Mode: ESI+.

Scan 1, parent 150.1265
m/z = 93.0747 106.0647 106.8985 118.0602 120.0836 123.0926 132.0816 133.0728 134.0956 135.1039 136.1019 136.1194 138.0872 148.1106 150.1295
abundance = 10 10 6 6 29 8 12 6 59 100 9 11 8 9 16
The ion is C10H16N+. Class: Pyridines and derivatives. This scan alone may not settle the call. (p = 0.93). Observed at 3.4 min.

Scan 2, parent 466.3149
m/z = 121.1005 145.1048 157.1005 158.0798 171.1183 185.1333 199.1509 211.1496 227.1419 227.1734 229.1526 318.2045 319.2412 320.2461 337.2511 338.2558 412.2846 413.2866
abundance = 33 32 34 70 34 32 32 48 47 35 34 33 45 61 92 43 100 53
Losses from the precursor: 3 H2O to 412.2846. Likely glycocholic acid, CC(CCC(=O)NCC(=O)O)C1CCC2C3C(O)CC4CC(O)CCC4(C)C3CC(O)C12C (C26H43NO6, [M+H]+). Class: Steroids and steroid derivatives. (p = 0.77). Observed at 4.7 min.
Ranked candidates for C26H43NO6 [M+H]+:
glycocholic acid, CC(CCC(=O)NCC(=O)O)C1CCC2C3C(O)CC4CC(O)CCC4(C)C3CC(O)C12C: 0.77
CC(CCC(=O)NCC(=O)O)C1CCC2C3(O)CCC4CC(O)CCC4(C)C3CC(O)C12C: 0.07
none of these: 0.16

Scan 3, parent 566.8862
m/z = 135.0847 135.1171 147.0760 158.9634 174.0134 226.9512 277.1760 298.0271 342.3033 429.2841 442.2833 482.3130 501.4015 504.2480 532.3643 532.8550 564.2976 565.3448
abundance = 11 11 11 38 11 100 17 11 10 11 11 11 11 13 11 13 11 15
Likely salt cluster ion: C8O8F12Na5+. This scan alone may not settle the call. (p = 0.79). Observed at 8.9 min.

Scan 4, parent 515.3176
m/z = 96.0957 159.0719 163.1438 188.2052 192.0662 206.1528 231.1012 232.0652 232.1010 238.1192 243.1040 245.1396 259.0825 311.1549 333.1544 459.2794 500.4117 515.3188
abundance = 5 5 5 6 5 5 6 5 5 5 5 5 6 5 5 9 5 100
Ion formula probably C25H48NaO9+. This ion alone may not settle the call. Observed at 6.6 min.

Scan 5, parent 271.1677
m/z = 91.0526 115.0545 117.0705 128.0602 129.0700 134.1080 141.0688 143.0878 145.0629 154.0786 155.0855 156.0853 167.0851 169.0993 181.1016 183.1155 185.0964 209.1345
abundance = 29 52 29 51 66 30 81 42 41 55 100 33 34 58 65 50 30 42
Ion formula probably C18H23O2+. This scan alone may not settle the call. (p = 0.80). Observed at 5.6 min.

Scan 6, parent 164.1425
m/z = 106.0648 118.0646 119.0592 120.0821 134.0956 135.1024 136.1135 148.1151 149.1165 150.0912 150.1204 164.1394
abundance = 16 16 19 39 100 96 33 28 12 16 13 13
Fragment formulas: 136.1135 C9H14N+, 134.0956 C9H12N+, 120.0821 C8H10N+, 106.0648 C7H8N+. Likely formula C11H17N ([M+H]+, ion C11H18N+). (p = 0.87). Observed at 8.8 min.

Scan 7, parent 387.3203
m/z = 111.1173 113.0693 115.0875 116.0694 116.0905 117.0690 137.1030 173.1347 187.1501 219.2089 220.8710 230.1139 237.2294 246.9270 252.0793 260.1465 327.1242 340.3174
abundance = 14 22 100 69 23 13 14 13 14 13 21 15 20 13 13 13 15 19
Ion formula probably C21H43N2O4+. This scan alone may not settle the call. Observed at 5.5 min.

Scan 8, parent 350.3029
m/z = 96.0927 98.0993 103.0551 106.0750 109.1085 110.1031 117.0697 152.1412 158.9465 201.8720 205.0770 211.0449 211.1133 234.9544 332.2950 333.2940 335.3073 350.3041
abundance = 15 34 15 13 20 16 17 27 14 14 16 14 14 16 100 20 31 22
Fragments: 332.2950 C22H38NO+, 152.1412 C10H18N+, 117.0697 C9H9+, 103.0551 C8H7+. Ion formula probably C22H40NO2+. Much of the strong signal is not assigned to this ion. Observed at 5.2 min.

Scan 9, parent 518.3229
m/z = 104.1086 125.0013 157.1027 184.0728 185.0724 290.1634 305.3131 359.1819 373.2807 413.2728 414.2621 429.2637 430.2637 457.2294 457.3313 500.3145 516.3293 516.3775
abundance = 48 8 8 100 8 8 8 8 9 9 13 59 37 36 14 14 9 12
Losses from the precursor: H2O to 500.3145. Assigned ions: 500.3145 C26H47NO6P+, 184.0728 C5H15NO4P+. Likely the lipid LPC 18:3 (C26H48NO7P, [M+H]+). (p = 0.75). Observed at 5.9 min.

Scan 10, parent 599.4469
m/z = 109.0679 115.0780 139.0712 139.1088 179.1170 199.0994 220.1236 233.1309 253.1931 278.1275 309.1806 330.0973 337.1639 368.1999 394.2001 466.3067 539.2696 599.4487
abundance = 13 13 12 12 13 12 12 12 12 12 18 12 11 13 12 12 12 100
Ion formula probably C32H64NaO8+. This ion alone may not settle the call. Observed at 7.3 min.

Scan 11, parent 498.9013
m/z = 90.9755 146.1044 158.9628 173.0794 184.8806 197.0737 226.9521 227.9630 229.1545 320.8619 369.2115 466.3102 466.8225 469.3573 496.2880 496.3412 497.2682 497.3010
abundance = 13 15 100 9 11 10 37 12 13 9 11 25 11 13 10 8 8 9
Reads as inorganic or metal-containing ion. This scan alone may not settle the call. (p = 0.76). Observed at 9.0 min.

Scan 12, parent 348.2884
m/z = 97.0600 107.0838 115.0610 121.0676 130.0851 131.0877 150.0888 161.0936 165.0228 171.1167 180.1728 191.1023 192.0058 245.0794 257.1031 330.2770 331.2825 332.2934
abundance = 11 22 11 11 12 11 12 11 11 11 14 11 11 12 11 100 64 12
Losses from the precursor: H2O to 330.2770. Ion formula probably C22H38NO2+. (p = 0.81). Observed at 5.0 min.

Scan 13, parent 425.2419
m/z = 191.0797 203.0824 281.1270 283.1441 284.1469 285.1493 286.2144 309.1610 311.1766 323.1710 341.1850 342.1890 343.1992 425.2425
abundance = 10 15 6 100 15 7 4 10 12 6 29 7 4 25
Likely formula C25H32N2O4 ([M+H]+, ion C25H33N2O4+). (p = 0.90). Observed at 4.4 min.

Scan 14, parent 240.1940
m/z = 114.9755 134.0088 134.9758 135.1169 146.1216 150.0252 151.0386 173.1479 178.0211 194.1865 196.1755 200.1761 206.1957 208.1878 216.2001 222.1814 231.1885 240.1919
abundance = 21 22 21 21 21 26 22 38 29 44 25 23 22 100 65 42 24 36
Losses from the precursor: H2O to 222.1814, CH2O2 to 194.1865. Ion formula probably C14H26NO2+. This scan alone may not settle the call. Much of the strong signal is not assigned to this ion. Observed at 4.1 min.

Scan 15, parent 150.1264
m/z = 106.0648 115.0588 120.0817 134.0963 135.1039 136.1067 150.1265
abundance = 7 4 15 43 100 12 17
Ion formula probably C10H16N+. This scan alone may not settle the call. (p = 0.56). Observed at 4.5 min.

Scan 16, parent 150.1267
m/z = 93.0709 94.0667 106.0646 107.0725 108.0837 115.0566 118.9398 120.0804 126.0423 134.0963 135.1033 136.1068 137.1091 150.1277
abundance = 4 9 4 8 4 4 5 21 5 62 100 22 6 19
Ion formula probably C10H16N+. This scan alone may not settle the call. (p = 0.55). Observed at 5.5 min.

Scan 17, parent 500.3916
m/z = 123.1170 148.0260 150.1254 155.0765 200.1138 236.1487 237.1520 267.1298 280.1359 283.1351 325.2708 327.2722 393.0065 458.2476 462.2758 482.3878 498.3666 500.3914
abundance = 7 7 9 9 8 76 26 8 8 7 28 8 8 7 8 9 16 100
Fragment formulas: 482.3878 C28H52NO5+, 325.2708 C20H37O3+, 236.1487 C10H22NO5+, 150.1254 C10H16N+, 123.1170 C9H15+. Ion formula probably C28H54NO6+. (p = 0.56). Observed at 6.6 min.

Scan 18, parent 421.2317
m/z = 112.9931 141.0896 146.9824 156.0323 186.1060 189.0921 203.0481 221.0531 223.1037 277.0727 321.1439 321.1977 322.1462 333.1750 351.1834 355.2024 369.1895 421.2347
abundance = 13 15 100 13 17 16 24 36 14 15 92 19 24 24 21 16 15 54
Peaks explained: 321.1439 C12H27NaO6P+, 189.0921 C12H13O2+. [M+Na]+ of C18H39O7P; best candidate, uncertain: Tri(butoxyethyl)phosphate, CCCCOCCOP(=O)(OCCOCCCC)OCCOCCCC. Observed at 6.6 min.

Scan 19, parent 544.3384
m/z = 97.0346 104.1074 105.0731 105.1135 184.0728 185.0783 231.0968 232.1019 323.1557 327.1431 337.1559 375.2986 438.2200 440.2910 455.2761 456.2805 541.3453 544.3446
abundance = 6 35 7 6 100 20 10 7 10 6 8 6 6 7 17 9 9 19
Likely formula C28H50NO7P ([M+H]+, ion C28H51NO7P+). Class: Glycerophospholipids. (p = 0.74). Observed at 6.1 min.

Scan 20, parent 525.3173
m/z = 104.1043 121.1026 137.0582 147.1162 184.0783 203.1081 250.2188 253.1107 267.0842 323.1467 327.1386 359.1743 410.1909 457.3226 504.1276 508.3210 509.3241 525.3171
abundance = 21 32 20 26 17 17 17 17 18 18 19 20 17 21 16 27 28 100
Ion formula probably C30H46NaO6+. This scan alone may not settle the call. Observed at 5.9 min.

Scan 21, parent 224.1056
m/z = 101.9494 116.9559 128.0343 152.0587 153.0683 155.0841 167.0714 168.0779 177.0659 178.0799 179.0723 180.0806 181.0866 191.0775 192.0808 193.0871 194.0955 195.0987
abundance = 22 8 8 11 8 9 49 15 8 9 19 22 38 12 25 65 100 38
Losses from the precursor: CH2O to 194.0955. Fragments: 194.0955 C14H12N+, 192.0808 C14H10N+, 180.0806 C13H10N+. Likely formula C15H13NO ([M+H]+, ion C15H14NO+). (p = 0.82). Observed at 4.7 min.

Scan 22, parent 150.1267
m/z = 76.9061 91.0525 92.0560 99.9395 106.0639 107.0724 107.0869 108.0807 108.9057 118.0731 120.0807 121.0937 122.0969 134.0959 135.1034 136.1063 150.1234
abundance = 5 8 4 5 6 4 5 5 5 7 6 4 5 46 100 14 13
Peaks explained: 134.0959 C9H12N+, 120.0807 C8H10N+, 106.0639 C7H8N+, 91.0525 C7H7+. Ion formula probably C10H16N+. (p = 0.90). Observed at 3.9 min.

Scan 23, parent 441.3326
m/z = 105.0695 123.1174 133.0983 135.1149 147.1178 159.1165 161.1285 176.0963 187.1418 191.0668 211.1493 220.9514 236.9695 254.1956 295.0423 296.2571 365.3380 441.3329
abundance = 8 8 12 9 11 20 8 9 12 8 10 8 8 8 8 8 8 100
Ion formula probably C27H46NaO3+. This ion alone may not settle the call. Observed at 7.2 min.

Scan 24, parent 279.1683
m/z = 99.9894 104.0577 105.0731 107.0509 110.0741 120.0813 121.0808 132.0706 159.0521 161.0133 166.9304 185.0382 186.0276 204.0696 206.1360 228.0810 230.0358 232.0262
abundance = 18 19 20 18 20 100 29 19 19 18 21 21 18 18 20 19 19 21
Ion formula probably C15H23N2O3+. This scan alone may not settle the call. Much of the strong signal is not assigned to this ion. Observed at 3.2 min.

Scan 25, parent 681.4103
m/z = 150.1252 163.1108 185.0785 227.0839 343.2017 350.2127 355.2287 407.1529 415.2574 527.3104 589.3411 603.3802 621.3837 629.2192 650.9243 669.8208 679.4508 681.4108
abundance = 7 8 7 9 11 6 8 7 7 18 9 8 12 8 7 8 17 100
Losses from the precursor: C2H4O2 to 621.3837. Ion formula probably C42H58NaO6+. This ion alone may not settle the call. Observed at 8.0 min.

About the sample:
Species named by the depositors: Scleractinia
Mass spectrometer: maXis
Preparation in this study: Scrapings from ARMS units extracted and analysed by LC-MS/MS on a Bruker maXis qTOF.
Method: maXis qTOF LC-MS
Setting: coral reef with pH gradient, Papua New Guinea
Material: ARMS unit scrapings
Dataset: Papua New Guinea pH gradient ARMS
Tags: marine, coral, ARMS
